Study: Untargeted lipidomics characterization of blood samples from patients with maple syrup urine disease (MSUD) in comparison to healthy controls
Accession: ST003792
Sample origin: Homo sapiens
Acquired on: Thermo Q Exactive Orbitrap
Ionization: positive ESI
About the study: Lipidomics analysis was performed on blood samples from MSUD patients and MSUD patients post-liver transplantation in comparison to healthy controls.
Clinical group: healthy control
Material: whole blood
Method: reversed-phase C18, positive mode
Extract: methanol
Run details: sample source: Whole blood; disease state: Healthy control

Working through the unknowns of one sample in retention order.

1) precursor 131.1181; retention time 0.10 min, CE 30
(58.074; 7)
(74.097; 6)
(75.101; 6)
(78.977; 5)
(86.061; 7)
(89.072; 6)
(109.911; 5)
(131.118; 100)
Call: Best ion formula, uncertain: C6H15N2O+. The spectrum may be mixed.

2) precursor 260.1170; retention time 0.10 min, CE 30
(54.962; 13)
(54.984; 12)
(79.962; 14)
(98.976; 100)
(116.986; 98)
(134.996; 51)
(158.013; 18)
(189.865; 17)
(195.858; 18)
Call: Reads as calcium adduct ion (CaC10H22NO4+). (p = 0.93) The spectrum may be mixed.

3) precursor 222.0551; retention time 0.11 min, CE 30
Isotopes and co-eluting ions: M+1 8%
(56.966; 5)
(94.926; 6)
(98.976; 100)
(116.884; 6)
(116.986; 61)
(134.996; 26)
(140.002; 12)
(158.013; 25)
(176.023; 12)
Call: Reads as calcium adduct ion (CaC8H12N3O2+). (p = 0.70)
